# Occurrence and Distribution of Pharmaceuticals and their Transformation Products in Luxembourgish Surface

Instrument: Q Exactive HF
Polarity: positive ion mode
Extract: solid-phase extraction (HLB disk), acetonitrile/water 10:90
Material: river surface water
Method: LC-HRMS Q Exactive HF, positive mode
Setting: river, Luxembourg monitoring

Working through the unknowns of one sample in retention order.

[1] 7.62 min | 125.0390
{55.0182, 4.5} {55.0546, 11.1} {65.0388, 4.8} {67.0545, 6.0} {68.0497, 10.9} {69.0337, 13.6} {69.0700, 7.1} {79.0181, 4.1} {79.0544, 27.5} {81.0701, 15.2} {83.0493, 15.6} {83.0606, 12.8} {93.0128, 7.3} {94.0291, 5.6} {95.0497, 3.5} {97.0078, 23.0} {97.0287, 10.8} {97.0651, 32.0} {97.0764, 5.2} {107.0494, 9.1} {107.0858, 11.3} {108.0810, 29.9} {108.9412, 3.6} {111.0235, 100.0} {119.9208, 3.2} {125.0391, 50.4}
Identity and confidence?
Neutral losses: C2H4 to 97.0078.

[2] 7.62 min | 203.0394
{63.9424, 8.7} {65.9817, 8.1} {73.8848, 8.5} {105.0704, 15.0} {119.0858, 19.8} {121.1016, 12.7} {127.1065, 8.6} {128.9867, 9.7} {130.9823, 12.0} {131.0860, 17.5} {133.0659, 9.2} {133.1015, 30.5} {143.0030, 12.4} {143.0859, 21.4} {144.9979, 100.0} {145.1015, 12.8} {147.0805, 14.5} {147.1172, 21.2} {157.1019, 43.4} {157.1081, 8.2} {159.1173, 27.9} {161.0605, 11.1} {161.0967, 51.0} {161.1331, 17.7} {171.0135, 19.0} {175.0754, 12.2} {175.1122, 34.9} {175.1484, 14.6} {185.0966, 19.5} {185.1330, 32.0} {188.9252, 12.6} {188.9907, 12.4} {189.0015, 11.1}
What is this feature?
Neutral losses: CH4O to 171.0135. Low-mass fragments fit 105.0704 C8H9+.

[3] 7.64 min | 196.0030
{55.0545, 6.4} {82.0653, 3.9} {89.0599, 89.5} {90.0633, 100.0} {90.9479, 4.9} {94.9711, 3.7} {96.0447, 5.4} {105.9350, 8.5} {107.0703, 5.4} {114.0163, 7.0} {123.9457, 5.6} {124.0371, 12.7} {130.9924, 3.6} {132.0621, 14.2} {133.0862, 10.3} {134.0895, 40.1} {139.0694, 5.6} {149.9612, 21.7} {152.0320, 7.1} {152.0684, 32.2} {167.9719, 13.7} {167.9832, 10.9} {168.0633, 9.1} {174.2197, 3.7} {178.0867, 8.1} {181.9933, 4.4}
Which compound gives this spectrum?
Probably not a sample metabolite as such: iron adduct ion, FeC4H12O5+. This scan alone may not settle the call. Estimated probability 0.95.

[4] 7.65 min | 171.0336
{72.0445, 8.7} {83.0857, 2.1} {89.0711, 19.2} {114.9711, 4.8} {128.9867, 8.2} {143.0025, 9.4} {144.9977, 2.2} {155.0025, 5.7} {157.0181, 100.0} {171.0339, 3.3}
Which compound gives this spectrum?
Probably not a sample metabolite as such: calcium adduct ion, CaC7H10NNa+. Estimated probability 0.72.

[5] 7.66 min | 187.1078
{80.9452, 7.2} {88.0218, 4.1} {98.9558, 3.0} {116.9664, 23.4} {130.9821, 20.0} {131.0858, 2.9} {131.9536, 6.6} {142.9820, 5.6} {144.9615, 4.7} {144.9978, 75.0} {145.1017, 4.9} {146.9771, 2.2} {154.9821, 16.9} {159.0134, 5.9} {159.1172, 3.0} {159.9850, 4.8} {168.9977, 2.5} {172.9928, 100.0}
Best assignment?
Best ion formula, uncertain: C8H15N2O3+. This ion alone may not settle the call. Some main peaks are unassigned, so the spectrum may be mixed.

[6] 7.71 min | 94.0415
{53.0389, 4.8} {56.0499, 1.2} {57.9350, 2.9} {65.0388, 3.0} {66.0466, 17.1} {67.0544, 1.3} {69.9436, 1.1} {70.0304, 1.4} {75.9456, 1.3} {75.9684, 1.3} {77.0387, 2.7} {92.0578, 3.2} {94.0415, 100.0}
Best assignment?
Neutral losses: CO to 66.0466. Low-mass fragments fit 77.0387 C6H5+, 65.0388 C5H5+, 53.0389 C4H5+.

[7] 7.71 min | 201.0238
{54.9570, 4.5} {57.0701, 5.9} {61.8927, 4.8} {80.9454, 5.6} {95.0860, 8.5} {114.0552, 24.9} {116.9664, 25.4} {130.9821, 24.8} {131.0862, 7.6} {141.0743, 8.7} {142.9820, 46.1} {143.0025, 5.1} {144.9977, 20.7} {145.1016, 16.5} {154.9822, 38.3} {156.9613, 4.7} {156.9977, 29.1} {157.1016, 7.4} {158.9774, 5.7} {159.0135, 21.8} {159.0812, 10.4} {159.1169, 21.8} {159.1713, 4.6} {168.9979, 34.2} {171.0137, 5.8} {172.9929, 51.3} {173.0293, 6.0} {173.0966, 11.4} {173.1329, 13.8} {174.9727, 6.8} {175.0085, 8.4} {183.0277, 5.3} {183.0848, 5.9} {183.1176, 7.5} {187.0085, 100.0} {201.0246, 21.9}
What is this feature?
Neutral losses: C2H4 to 172.9929, CH4O to 168.9979, C2H2O to 159.0135, C2H6O to 154.9822.

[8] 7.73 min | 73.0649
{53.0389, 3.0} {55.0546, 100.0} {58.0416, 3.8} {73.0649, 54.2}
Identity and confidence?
Ion C4H9O+, likely [M+H]+ of C4H8O; structure open. Likely class: Organooxygen compounds. Estimated probability 0.95.
Possible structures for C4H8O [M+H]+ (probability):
Butanone, CCC(C)=O (0.47)
2-methylpropanal, CC(C)C=O (0.11)
not listed (0.42)
Peak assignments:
55.0546 C4H7+
73.0649 C4H9O+ precursor

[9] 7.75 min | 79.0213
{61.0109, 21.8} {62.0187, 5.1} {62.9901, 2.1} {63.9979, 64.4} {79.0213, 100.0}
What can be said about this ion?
[M+H]+ of C2H6OS: Dimethyl sulfoxide, C[S+](C)[O-]. Estimated probability 0.90.
Possible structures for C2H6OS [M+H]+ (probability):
Dimethyl sulfoxide, C[S+](C)[O-] (0.90)
not listed (0.10)
Peak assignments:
61.0109 C2H5S+
79.0213 C2H7OS+ precursor

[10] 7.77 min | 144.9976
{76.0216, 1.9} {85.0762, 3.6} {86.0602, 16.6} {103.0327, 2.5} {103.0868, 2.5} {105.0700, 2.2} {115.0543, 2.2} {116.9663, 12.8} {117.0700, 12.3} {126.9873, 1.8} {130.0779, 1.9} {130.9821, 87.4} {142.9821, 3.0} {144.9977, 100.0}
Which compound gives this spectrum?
Reads as inorganic or metal-containing ion. Estimated probability 0.80.

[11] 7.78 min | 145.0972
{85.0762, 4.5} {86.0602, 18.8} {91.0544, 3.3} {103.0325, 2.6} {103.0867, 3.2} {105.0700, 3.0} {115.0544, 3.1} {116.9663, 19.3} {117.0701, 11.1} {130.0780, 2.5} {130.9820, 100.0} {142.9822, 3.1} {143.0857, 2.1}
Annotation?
Ion C6H13N2O2+, likely [M+H]+ of C6H12N2O2; structure open.

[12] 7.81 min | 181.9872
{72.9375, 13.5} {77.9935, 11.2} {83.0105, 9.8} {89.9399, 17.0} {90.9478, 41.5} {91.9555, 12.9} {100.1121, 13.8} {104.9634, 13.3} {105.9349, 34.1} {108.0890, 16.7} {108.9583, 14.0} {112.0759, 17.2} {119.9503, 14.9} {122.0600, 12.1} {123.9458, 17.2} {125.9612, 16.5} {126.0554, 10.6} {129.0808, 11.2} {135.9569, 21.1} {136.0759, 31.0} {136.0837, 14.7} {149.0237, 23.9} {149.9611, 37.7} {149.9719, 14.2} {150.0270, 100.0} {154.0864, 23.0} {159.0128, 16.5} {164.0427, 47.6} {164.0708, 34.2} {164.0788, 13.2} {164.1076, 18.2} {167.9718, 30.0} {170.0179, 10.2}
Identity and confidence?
Probably not a sample metabolite as such: iron adduct ion, FeC3H10O5+. Estimated probability 0.86.

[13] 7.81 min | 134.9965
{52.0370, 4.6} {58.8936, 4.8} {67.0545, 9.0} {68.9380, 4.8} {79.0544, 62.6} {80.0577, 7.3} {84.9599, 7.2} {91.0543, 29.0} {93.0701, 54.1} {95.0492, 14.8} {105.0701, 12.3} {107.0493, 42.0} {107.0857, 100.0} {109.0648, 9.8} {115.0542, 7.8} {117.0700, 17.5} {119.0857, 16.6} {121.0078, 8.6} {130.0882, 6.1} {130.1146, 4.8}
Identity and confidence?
Unassigned.

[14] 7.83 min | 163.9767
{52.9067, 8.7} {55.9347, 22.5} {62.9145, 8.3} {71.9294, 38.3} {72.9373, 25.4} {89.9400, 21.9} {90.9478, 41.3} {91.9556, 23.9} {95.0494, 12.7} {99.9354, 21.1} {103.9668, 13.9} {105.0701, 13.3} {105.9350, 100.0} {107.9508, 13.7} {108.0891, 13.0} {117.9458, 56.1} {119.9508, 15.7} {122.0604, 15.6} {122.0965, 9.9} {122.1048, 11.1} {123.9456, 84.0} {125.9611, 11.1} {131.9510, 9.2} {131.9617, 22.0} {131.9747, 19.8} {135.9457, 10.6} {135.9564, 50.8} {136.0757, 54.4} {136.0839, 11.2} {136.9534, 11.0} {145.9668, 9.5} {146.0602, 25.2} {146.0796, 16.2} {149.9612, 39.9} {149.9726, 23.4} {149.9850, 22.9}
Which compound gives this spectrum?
Reads as inorganic or metal-containing ion. Estimated probability 0.80.

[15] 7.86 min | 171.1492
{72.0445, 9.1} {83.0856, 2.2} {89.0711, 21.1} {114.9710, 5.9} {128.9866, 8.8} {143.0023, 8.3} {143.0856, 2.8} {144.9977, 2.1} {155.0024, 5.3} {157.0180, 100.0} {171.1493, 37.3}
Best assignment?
Best ion formula, uncertain: C9H19N2O+. Some main peaks are unassigned, so the spectrum may be mixed.

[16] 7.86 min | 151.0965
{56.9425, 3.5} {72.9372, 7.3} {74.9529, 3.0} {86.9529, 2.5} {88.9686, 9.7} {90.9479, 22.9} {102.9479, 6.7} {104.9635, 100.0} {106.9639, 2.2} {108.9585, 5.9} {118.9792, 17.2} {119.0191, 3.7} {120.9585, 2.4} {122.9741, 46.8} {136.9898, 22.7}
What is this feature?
Ion C6H15O4+, likely [M+H]+ of C6H14O4; structure open. Some main peaks are unassigned, so the spectrum may be mixed.
